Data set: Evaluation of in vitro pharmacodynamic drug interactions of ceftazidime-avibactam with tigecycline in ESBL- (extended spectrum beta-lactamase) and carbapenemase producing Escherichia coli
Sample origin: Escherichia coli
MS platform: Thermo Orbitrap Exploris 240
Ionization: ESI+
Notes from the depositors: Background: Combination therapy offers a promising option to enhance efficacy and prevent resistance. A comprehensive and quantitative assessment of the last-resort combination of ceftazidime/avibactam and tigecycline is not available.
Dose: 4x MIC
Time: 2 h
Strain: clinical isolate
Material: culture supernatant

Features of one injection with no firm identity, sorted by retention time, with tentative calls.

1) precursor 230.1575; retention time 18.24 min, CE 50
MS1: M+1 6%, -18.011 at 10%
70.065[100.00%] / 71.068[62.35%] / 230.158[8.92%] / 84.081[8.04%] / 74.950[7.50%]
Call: Composition C11H21N2O3+; not identified further. What was isolated is the M+1 isotope of that ion. Estimated probability 0.94.

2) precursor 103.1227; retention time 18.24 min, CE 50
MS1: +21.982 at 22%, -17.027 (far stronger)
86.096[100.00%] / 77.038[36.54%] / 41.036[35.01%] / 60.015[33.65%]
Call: Likely formula C5H14N2 ([M+H]+, ion C5H15N2+).

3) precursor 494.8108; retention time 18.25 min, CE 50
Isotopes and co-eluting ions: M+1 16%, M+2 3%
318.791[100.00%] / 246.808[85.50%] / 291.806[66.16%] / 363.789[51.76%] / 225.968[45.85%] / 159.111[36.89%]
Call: Reads as inorganic or metal-containing ion. Estimated probability 0.80.

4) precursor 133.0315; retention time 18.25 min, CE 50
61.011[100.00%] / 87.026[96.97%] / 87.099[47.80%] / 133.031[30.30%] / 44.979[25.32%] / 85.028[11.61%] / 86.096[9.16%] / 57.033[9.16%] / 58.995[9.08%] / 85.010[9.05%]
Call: Likely formula C5H8O2S ([M+H]+, ion C5H9O2S+). Estimated probability 0.73. The spectrum may be mixed.
Structure candidates for C5H8O2S [M+H]+, most likely first: 3-methylsulfanyloxolan-2-one, CSC1CCOC1=O, p=0.19; something else, p=0.81

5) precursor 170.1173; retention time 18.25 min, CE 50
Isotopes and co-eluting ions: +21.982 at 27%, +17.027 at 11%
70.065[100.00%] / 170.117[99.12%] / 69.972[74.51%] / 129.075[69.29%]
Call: Likely formula C9H15NO2 ([M+H]+, ion C9H16NO2+).

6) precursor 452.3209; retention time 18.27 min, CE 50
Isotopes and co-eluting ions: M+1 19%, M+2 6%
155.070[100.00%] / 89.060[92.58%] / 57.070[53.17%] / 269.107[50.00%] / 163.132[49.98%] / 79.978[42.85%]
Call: [M+NH4]+ of C22H42O8; probably Bis[2-(2-butoxyethoxy)ethyl] hexandioate, CCCCOCCOCCOC(=O)CCCCC(=O)OCCOCCOCCCC or a near isomer. Estimated probability 0.80.
Structure candidates for C22H42O8 [M+NH4]+, most likely first: Bis[2-(2-butoxyethoxy)ethyl] hexandioate, CCCCOCCOCCOC(=O)CCCCC(=O)OCCOCCOCCCC, p=0.40; bis[2-(2-butoxyethoxy)ethyl] 3-methylpentanedioate, CCCCOCCOCCOC(=O)CC(C)CC(=O)OCCOCCOCCCC, p=0.08; bis[2-(2-butoxyethoxy)ethyl] 2,3-dimethylbutanedioate, CCCCOCCOCCOC(=O)C(C)C(C)C(=O)OCCOCCOCCCC, p=0.04; bis[2-(2-butoxyethoxy)ethyl] 2-methylpentanedioate, CCCCOCCOCCOC(=O)CCC(C)C(=O)OCCOCCOCCCC, p=0.03; something else, p=0.45

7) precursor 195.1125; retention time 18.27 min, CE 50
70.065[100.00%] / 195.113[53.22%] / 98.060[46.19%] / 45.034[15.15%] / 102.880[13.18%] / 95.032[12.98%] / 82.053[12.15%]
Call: Likely formula C10H14N2O2 ([M+H]+, ion C10H15N2O2+). Estimated probability 0.88. The spectrum may be mixed.
Structure candidates for C10H14N2O2 [M+H]+, most likely first: O=C1C2CCCN2C(=O)C2CCCN12, p=0.46; CC1=CCN(N2CCC(C)C2=O)C1=O (in silico), p=0.03; something else, p=0.51

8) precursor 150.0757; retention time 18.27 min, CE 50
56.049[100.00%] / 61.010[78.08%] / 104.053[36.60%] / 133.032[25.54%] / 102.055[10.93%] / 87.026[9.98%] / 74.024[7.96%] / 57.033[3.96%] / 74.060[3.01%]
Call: Likely formula C5H11NO4 ([M+H]+, ion C5H12NO4+). Some main peaks are unassigned, so the spectrum may be mixed. The spectrum may be mixed.

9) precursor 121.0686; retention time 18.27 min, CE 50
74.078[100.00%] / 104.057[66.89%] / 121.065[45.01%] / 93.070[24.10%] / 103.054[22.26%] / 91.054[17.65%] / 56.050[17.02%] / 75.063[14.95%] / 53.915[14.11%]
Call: Composition C4H10NO3+; not identified further. What was isolated is the M+1 isotope of that ion. The spectrum may be mixed.

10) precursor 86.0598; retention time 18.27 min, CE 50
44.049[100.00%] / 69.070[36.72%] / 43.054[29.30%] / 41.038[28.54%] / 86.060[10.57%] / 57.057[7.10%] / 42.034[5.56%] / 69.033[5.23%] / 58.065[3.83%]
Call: Main product ions: 44.049 C2H6N+, 43.054 C3H7+. Likely formula C4H7NO ([M+H]+, ion C4H8NO+). Estimated probability 0.90. The spectrum may be mixed.
Structure candidates for C4H7NO [M+H]+, most likely first: pyrrolidin-3-one, O=C1CCNC1, p=0.10; 2-methylazetidin-3-one, CC1NCC1=O, p=0.03; something else, p=0.87

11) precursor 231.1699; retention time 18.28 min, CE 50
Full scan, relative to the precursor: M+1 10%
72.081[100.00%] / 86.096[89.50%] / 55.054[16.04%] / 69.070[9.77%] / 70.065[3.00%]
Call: Assigned ions: 86.096 C5H12N+, 72.081 C4H10N+, 69.070 C5H9+, 55.054 C4H7+. [M+H]+ of C11H22N2O3; a weak lead is ValylIsoleucine, CCC(C)C(NC(=O)C(N)C(C)C)C(=O)O or something close to it. Likely class: Carboxylic acids and derivatives. Estimated probability 0.55.

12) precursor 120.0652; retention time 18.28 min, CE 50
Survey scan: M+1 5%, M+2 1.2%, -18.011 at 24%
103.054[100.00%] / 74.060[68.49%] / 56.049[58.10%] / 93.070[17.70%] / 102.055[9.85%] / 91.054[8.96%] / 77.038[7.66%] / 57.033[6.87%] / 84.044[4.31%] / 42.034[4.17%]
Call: Composition C4H10NO3+; not identified further. Estimated probability 1.00.

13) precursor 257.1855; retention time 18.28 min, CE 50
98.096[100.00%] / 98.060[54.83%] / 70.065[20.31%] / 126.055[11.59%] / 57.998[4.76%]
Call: Ion formula probably C13H25N2O3+. Estimated probability 0.83. The spectrum may be mixed.

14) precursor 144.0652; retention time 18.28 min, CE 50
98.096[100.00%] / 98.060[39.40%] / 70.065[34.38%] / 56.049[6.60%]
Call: Likely formula C6H9NO3 ([M+H]+, ion C6H10NO3+). The spectrum may be mixed.

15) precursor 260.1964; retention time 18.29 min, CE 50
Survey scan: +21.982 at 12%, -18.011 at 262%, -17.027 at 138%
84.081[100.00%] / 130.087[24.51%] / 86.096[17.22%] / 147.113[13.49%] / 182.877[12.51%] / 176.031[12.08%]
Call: [M+H]+ of C12H25N3O3; a weak lead is H-Lys-Leu-OH, CC(C)CC(NC(=O)C(N)CCCCN)C(=O)O or something close to it. Likely class: Carboxylic acids and derivatives. Estimated probability 0.54.
Structure candidates for C12H25N3O3 [M+H]+, most likely first: H-Lys-Leu-OH, CC(C)CC(NC(=O)C(N)CCCCN)C(=O)O, p=0.54; Lysyl-Isoleucine, CCC(C)C(NC(=O)C(N)CCCCN)C(=O)O, p=0.04; something else, p=0.42
